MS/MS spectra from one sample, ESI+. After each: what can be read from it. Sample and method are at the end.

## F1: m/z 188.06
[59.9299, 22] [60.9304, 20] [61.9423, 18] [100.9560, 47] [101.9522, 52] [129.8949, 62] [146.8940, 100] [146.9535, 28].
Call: Likely inorganic or metal-containing ion. Retention 18.9 min.

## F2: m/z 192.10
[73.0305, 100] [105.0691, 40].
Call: Likely inorganic or metal-containing ion. A better scan would help confirm this. Retention 18.9 min.

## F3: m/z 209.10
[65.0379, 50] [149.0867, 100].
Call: Likely inorganic or metal-containing ion. A better scan would help confirm this. Retention 19.0 min.

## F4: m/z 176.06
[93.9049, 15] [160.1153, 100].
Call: Likely inorganic or metal-containing ion. A better scan would help confirm this. Retention 19.0 min.

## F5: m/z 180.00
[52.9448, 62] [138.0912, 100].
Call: Likely inorganic or metal-containing ion. A better scan would help confirm this. Retention 19.0 min.

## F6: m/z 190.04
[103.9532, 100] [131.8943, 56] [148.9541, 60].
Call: Likely inorganic or metal-containing ion. A better scan would help confirm this. Retention 19.1 min.

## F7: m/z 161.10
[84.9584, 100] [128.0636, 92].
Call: Likely inorganic or metal-containing ion. A better scan would help confirm this. Retention 19.1 min.

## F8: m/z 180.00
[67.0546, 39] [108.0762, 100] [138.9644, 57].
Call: Likely inorganic or metal-containing ion. A better scan would help confirm this. Retention 19.1 min.

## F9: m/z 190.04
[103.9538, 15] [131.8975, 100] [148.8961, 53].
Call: Likely inorganic or metal-containing ion. A better scan would help confirm this. Retention 19.1 min.

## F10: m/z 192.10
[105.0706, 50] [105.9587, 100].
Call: Likely inorganic or metal-containing ion. A better scan would help confirm this. Retention 19.1 min.

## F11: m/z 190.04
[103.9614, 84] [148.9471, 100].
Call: Likely inorganic or metal-containing ion. A better scan would help confirm this. Retention 19.1 min.

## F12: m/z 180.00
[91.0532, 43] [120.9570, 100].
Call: Likely inorganic or metal-containing ion. A better scan would help confirm this. Retention 19.2 min.

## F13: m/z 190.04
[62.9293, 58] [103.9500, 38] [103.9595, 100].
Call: Likely inorganic or metal-containing ion. A better scan would help confirm this. Retention 19.2 min.

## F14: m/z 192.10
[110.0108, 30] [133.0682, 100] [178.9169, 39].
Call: Likely inorganic or metal-containing ion. A better scan would help confirm this. Retention 19.2 min.

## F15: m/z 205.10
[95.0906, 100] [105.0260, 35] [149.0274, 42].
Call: Likely inorganic or metal-containing ion. A better scan would help confirm this. Retention 19.2 min.

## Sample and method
Instrument: ABI Sciex 5600 TripleTOF
Preparation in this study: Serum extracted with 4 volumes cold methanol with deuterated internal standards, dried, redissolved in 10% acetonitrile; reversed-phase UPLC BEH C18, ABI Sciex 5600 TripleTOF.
Run type: standard
Sample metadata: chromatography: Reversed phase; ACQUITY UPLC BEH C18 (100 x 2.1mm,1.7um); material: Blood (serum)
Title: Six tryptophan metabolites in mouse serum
